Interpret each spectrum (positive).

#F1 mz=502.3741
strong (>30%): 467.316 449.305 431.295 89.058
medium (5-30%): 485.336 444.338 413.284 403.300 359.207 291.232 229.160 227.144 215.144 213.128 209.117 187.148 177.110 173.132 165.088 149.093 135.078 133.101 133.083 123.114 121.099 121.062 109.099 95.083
Ion formula C27H52NO7+; adduct and structure open. A better scan would help confirm this. Some main peaks are unassigned, so the spectrum may be mixed. Retention 10.8 min.

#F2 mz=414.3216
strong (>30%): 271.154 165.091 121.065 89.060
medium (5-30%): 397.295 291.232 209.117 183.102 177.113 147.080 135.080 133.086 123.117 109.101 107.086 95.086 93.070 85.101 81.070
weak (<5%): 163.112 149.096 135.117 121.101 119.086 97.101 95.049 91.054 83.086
Likely formula C23H40O5 ([M+NH4]+, ion C23H44NO5+). Retention 10.8 min.
Peak formulas, by exact mass: 81.070 C6H9+; 83.086 C6H11+; 85.101 C6H13+; 91.054 C7H7+; 93.070 C7H9+; 95.049 C6H7O+; 95.086 C7H11+; 107.086 C8H11+; 109.101 C8H13+; 121.065 C8H9O+; 123.117 C9H15+; 135.117 C10H15+; 147.080 C10H11O+; 165.091 C10H13O2+; 183.102 C10H15O3+; 209.117 C12H17O3+; 271.154 C14H23O5+; 397.295 C23H41O5+ loss of NH3
Ranked candidates for C23H40O5 [M+NH4]+: CCCCCCC(C)(C)c1ccc(OCCOCCOCCOCCO)cc1 (0.30); not listed (0.70)

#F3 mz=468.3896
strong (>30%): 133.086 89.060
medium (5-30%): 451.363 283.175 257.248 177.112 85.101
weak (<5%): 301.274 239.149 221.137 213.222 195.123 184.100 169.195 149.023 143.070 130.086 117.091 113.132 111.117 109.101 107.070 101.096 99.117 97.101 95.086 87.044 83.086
Likely formula C24H50O7 ([M+NH4]+, ion C24H54NO7+). Retention 10.9 min.
Peak formulas, by exact mass: 85.101 C6H13+; 97.101 C7H13+; 117.091 C6H13O2+; 257.248 C16H33O2+; 283.175 C12H27O7+; 451.363 C24H51O7+ loss of NH3
Ranked candidates for C24H50O7 [M+NH4]+: Hexaethylene glycol monododecyl ether, CCCCCCCCCCCCOCCOCCOCCOCCOCCOCCO (0.38); CCCCCCCCCCC(C)OCCOCCOCCOCCOCCOCCO (in silico) (0.05); not listed (0.57)

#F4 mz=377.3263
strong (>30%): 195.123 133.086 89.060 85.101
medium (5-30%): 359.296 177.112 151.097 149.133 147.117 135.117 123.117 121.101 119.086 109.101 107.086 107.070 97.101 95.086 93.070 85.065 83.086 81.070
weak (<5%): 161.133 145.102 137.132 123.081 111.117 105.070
Tentatively 2-[2-[2-(2-tridecoxyethoxy)ethoxy]ethoxy]ethanol, CCCCCCCCCCCCCOCCOCCOCCOCCO or a related isomer (C21H44O5, [M+H]+). Retention 10.9 min.
Peak formulas, by exact mass: 81.070 C6H9+; 83.086 C6H11+; 85.065 C5H9O+; 85.101 C6H13+; 93.070 C7H9+; 95.086 C7H11+; 97.101 C7H13+; 105.070 C8H9+; 107.070 C4H11O3+; 107.086 C8H11+; 109.101 C8H13+; 111.117 C8H15+; 119.086 C9H11+; 123.117 C9H15+; 135.117 C10H15+; 137.132 C10H17+; 145.102 C11H13+; 147.117 C11H15+; 149.133 C11H17+; 151.097 C6H15O4+; 161.133 C12H17+; 195.123 C8H19O5+
Ranked candidates for C21H44O5 [M+H]+: 2-[2-[2-(2-tridecoxyethoxy)ethoxy]ethoxy]ethanol, CCCCCCCCCCCCCOCCOCCOCCOCCO (0.59); not listed (0.41)

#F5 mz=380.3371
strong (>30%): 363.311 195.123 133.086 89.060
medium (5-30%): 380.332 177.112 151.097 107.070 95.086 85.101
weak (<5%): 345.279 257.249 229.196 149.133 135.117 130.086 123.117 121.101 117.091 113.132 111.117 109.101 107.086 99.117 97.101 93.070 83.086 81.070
Likely 3,6,9,12-Tetraoxatetracosan-1-ol, CCCCCCCCCCCCOCCOCCOCCOCCO or a close isomer (C20H42O5, [M+NH4]+). Retention 11.0 min.
Peak formulas, by exact mass: 81.070 C6H9+; 85.101 C6H13+; 95.086 C7H11+; 97.101 C7H13+; 107.070 C4H11O3+; 109.101 C8H13+; 151.097 C6H15O4+; 195.123 C8H19O5+; 363.311 C20H43O5+ loss of NH3
Ranked candidates for C20H42O5 [M+NH4]+: 3,6,9,12-Tetraoxatetracosan-1-ol, CCCCCCCCCCCCOCCOCCOCCOCCO (0.81); 2-[2-[2-[2-(3-methylundecoxy)ethoxy]ethoxy]ethoxy]ethanol, CCCCCCCCC(C)CCOCCOCCOCCOCCO (0.06); not listed (0.13)

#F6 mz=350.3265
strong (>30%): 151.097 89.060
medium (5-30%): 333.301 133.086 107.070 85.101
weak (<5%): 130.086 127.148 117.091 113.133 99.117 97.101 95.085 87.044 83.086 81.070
Tentatively 2-[2-(2-tridecoxyethoxy)ethoxy]ethanol, CCCCCCCCCCCCCOCCOCCOCCO or a related isomer (C19H40O4, [M+NH4]+). Class: Organooxygen compounds. Retention 11.0 min.
Peak formulas, by exact mass: 85.101 C6H13+; 107.070 C4H11O3+; 151.097 C6H15O4+; 333.301 C19H41O4+ loss of NH3
Ranked candidates for C19H40O4 [M+NH4]+: 2-[2-(2-tridecoxyethoxy)ethoxy]ethanol, CCCCCCCCCCCCCOCCOCCOCCO (0.57); not listed (0.43)

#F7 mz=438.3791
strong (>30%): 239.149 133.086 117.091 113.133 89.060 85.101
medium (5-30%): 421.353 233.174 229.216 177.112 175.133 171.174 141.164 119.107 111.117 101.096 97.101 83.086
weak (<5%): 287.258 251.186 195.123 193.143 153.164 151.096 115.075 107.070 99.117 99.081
Tentatively 2-[2-[2-[2-(2-tridecoxyethoxy)ethoxy]ethoxy]ethoxy]ethanol, CCCCCCCCCCCCCOCCOCCOCCOCCOCCO or a related isomer (C23H48O6, [M+NH4]+). Class: Organooxygen compounds. Retention 11.1 min.
Peak formulas, by exact mass: 83.086 C6H11+; 85.101 C6H13+; 97.101 C7H13+; 99.081 C6H11O+; 101.096 C6H13O+; 111.117 C8H15+; 113.133 C8H17+; 117.091 C6H13O2+; 119.107 C6H15O2+; 141.164 C10H21+; 153.164 C11H21+; 171.174 C11H23O+; 175.133 C9H19O3+; 229.216 C14H29O2+; 233.174 C12H25O4+; 239.149 C10H23O6+; 251.186 C12H27O5+; 421.353 C23H49O6+ loss of NH3
Ranked candidates for C23H48O6 [M+NH4]+: 2-[2-[2-[2-(2-tridecoxyethoxy)ethoxy]ethoxy]ethoxy]ethanol, CCCCCCCCCCCCCOCCOCCOCCOCCOCCO (0.29); not listed (0.71)

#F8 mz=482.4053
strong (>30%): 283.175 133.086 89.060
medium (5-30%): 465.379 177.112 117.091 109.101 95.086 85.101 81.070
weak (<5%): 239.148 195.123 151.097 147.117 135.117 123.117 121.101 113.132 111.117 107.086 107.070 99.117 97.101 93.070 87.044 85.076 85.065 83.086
Likely formula C25H52O7 ([M+NH4]+, ion C25H56NO7+). Retention 11.1 min.
Peak formulas, by exact mass: 81.070 C6H9+; 83.086 C6H11+; 85.101 C6H13+; 95.086 C7H11+; 97.101 C7H13+; 109.101 C8H13+; 117.091 C6H13O2+; 195.123 C8H19O5+; 239.148 C10H23O6+; 283.175 C12H27O7+; 465.379 C25H53O7+ loss of NH3
Ranked candidates for C25H52O7 [M+NH4]+: CCCCCCCCCCCCCOCCOCCOCCOCCOCCOCCO (0.13); CCCCCCCCCCCC(C)OCCOCCOCCOCCOCCOCCO (in silico) (0.07); not listed (0.80)

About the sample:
Source given for the study: environmental samples
Instrument: Q Exactive
Material: aerosol filter extract
Study: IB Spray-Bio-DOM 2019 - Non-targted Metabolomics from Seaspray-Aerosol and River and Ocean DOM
